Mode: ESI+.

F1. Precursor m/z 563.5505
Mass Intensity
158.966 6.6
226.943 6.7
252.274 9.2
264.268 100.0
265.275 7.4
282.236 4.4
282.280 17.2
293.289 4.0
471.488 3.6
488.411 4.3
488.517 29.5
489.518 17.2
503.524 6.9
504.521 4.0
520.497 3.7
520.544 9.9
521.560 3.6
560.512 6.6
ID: Ion formula probably C36H71N2O2+. Confidence 0.80. Eluted at 10.1 min.
Peak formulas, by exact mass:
- 264.268 C18H34N+
- 282.280 C18H36NO+
- 488.517 C34H66N+ (C2H5NO2 lost)
- 489.518 C33H65N2+ (C3H6O2 lost)
- 503.524 C35H67O+ (CH4N2O lost)
- 520.544 C35H70NO+ (HNCO lost)

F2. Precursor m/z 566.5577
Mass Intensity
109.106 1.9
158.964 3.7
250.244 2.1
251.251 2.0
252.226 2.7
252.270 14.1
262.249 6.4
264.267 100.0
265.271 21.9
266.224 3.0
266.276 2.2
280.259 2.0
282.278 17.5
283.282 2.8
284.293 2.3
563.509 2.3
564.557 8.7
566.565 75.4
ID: Candidate ion formulas, none certain: C40H72N+, score 0.17. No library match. Eluted at 9.5 min.

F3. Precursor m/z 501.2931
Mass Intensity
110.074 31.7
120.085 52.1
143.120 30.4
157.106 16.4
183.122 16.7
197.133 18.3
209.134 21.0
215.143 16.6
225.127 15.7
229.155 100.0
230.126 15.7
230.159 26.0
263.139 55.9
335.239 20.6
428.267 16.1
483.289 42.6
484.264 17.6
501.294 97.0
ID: Neutral losses: H2O to 483.289. Small ions: 143.120 C7H15N2O+. No formula scored well. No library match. Eluted at 3.8 min.

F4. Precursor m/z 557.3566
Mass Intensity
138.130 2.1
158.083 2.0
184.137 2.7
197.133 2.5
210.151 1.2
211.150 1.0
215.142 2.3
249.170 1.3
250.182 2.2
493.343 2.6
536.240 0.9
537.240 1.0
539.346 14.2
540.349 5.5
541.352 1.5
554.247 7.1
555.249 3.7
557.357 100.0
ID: Ion formula probably C29H50NO9+. What was isolated is the M+1 isotope of that ion. Eluted at 4.2 min.

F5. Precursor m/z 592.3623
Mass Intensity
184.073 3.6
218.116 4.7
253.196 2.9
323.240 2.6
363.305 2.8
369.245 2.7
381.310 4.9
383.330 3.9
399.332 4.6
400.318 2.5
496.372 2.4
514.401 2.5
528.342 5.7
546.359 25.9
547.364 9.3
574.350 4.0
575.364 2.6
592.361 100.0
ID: Neutral losses: H2O to 574.350, CH2O2 to 546.359. No formula scored well. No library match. Eluted at 4.9 min.

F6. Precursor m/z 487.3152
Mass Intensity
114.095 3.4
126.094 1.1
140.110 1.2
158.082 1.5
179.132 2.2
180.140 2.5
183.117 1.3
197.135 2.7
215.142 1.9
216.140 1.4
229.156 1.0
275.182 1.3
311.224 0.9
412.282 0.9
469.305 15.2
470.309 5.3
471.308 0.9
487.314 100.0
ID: Neutral losses: H2O to 469.305. Candidate ion formulas, none certain: C28H43N2O5+, score 0.68. If C28H43N2O5+: fragments: 469.305 C28H41N2O4+, 412.282 C26H38NO3+, 311.224 C18H31O4+, 229.156 C11H21N2O3+, 216.140 C14H18NO+, 197.135 C15H17+, 183.117 C14H15+, 180.140 C11H18NO+, 158.082 C7H12NO3+. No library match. Eluted at 3.9 min.

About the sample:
Source given for the study: animalia
MS platform: maXis
Preparation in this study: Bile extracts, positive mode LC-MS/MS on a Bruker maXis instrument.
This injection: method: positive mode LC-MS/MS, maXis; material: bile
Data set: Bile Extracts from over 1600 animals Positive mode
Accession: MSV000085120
